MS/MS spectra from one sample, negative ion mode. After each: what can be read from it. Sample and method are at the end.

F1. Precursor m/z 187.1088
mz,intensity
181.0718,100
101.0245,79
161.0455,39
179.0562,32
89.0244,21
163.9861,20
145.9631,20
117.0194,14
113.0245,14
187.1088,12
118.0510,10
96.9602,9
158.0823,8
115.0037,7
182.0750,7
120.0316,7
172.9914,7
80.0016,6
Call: The ion is C8H15N2O3-. A better scan would help confirm this. Much of the strong signal is not assigned to this ion.

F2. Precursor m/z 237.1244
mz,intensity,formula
72.0091,100,C2H2NO2-
193.0981,75,C10H13N2O2- (loss of C2H4O)
92.0506,36,C6H6N-
237.1239,31,precursor
193.0638,17,
202.0788,14,
149.0720,9,C8H9N2O- (loss of C4H8O2)
Call: Best ion formula, uncertain: C12H17N2O3-. (p = 0.70).

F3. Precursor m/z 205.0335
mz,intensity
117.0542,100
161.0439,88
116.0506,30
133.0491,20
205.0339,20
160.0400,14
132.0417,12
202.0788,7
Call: The ion is C10H6NO4-. The selected precursor is its M+1 isotope peak.

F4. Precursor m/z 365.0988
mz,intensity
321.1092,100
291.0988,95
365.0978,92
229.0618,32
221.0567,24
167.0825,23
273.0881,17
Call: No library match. Ranked ion formulas (unconfirmed): C16H17N2O8-, score 0.85. If right, neutral C16H18N2O8, [M-H]-. Under C16H17N2O8-: fragment formulas: 321.1092 C15H17N2O6-, 291.0988 C14H15N2O5-, 273.0881 C14H13N2O4-, 229.0618 C12H9N2O3-, 221.0567 C10H9N2O4-, 167.0825 C8H11N2O2-. Precursor loses CO2 to 321.1092, C2H2O3 to 291.0988.

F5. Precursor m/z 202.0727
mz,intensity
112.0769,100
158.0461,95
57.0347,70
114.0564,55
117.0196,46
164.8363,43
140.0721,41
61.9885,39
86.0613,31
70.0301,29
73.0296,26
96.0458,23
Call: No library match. Ranked ion formulas (unconfirmed): C8H12NO5-, score 0.52. Under C8H12NO5-: peaks explained: 158.0461 C6H8NO4-, 140.0721 C7H10NO2-, 117.0196 C4H5O4-, 114.0564 C5H8NO2-, 112.0769 C6H10NO-, 96.0458 C5H6NO-, 86.0613 C4H8NO-, 73.0296 C3H5O2-, 70.0301 C3H4NO-, 57.0347 C3H5O-. Precursor loses C5H7NO3 to 73.0296, C5H8O4 to 70.0301.

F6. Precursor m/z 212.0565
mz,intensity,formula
182.0459,100,C8H8NO4- (loss of CH2O)
212.0563,65,precursor
138.0562,60,C7H8NO2- (loss of C2H2O3)
Call: Likely formula C9H11NO5 ([M-H]-, ion C9H10NO5-). (p = 0.93).

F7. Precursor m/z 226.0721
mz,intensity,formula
61.9885,100,
71.0139,33,C3H3O2-
181.0720,25,
Call: Best ion formula, uncertain: C10H12NO5-. (p = 0.81).

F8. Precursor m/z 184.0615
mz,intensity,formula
184.0615,100,precursor
140.0354,53,C6H6NO3- (loss of C2H4O)
96.0455,29,C5H6NO- (loss of C3H4O3)
Call: Likely formula C8H11NO4 ([M-H]-, ion C8H10NO4-). (p = 0.95).

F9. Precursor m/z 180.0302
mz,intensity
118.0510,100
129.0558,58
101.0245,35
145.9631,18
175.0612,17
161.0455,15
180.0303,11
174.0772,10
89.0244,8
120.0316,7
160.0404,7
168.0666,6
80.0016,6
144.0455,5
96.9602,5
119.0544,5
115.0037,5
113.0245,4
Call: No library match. No confident formula. Low-mass fragments fit 118.0510 C4H8NO3-, 101.0245 C4H5O3-.

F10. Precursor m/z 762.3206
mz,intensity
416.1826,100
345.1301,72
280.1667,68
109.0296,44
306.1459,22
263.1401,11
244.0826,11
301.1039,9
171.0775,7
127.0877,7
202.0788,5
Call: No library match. No confident formula. Low-mass fragments fit 171.0775 C7H11N2O3-, 127.0877 C6H11N2O-, 109.0296 C6H5O2-.

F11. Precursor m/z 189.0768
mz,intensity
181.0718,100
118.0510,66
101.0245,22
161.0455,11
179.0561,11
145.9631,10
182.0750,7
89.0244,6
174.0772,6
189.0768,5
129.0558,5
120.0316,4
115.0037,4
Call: Likely formula C8H14O5 ([M-H]-, ion C8H13O5-). Much of the strong signal is not assigned to this ion.

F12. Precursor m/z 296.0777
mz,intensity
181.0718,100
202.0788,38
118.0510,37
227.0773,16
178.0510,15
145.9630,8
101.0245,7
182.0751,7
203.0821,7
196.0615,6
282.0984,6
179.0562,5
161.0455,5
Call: The ion is C13H14NO7-. A better scan would help confirm this. Much of the strong signal is not assigned to this ion.

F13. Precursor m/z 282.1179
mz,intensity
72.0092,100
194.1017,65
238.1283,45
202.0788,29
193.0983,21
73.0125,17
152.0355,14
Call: The ion is C13H17N2O5-. The selected precursor is its M+1 isotope peak.

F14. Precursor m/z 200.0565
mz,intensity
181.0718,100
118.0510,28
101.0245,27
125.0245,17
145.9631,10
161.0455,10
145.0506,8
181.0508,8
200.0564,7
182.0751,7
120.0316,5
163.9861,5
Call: The ion is C8H10NO5-. A better scan would help confirm this. Much of the strong signal is not assigned to this ion.

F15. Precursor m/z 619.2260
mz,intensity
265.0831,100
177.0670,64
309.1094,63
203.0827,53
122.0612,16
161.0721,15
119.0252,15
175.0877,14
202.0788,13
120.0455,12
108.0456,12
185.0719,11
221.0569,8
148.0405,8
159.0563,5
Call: The ion at 309.1094 would be the monomer if this is a proton-bound dimer. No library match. No confident formula. Low-mass fragments fit 122.0612 C7H8NO-, 108.0456 C6H6NO-.

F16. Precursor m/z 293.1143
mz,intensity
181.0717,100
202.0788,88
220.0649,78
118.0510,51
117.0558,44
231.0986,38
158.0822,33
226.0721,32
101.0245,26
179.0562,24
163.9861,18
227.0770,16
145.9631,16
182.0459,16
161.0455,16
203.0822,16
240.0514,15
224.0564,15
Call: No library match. No confident formula. Low-mass fragments fit 161.0455 C6H9O5-, 158.0822 C7H12NO3-, 118.0510 C4H8NO3-, 117.0558 C5H9O3-, 101.0245 C4H5O3-. Often a marker: 161.0455 (hexose fragment); isomers are possible.

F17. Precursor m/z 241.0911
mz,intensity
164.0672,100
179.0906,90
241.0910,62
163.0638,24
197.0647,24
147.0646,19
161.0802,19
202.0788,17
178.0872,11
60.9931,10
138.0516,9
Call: The ion is C11H14NO5-. The selected precursor is its M+1 isotope peak.

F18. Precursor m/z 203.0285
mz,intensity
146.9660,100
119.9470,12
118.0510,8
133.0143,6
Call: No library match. No confident formula. Precursor loses C4H8 to 146.9660.

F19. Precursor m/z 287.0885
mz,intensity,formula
181.0718,100,
202.0788,91,
158.0822,73,C7H12NO3-
226.0721,65,C10H12NO5- (loss of CH3NO2)
118.0510,53,C4H8NO3-
117.0558,37,C5H9O3-
220.0649,29,
101.0245,25,C4H5O3-
179.0561,25,C6H11O6-
161.0455,17,C6H9O5-
227.0768,17,
145.9631,17,
203.0821,16,
244.0826,16,C10H14NO6- (loss of HNCO)
231.0986,13,C9H15N2O5- (loss of C2O2)
141.0193,12,C6H5O4-
277.0597,12,
115.0037,12,C4H3O4-
Call: Best ion formula, uncertain: C11H15N2O7-. (p = 0.59).

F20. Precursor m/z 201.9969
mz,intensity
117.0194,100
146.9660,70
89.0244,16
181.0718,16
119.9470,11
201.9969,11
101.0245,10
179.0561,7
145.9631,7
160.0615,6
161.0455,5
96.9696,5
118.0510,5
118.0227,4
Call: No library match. No confident formula.

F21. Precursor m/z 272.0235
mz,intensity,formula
272.0238,100,precursor
192.0668,75,C10H10NO3- (loss of SO3)
177.0432,8,C9H7NO3-•
Call: Likely formula C10H11NO6S ([M-H]-, ion C10H10NO6S-). (p = 0.83).

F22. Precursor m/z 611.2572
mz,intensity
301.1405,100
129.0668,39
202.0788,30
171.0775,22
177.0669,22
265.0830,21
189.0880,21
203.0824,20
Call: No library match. Ranked ion formulas (unconfirmed): C27H39N4O12-, score 0.13. Low-mass fragments fit 171.0775 C7H11N2O3-, 129.0668 C5H9N2O2-.

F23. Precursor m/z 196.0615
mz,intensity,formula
196.0614,100,precursor
152.0716,48,C8H10NO2- (loss of CO2)
152.0355,29,C7H6NO3- (loss of C2H4O)
Call: Likely formula C9H11NO4 ([M-H]-, ion C9H10NO4-). A better scan would help confirm this. (p = 0.88).

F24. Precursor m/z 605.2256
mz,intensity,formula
416.1827,100,C21H26N3O6-
280.1667,68,C14H22N3O3-
109.0296,55,C6H5O2-
306.1459,18,C15H20N3O4-
263.1398,14,C14H19N2O3-
144.0455,14,C9H6NO-
202.0788,12,
Call: Best ion formula, uncertain: C31H33N4O9-. (p = 0.55).

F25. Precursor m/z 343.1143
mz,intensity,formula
343.1147,100,precursor
237.0518,24,C10H9N2O5-
118.0511,22,C4H8NO3-
Call: Likely formula C12H16N2O6 ([M+CH3COO]-, ion C14H19N2O8-). This ion alone may not settle the call. (p = 0.78).
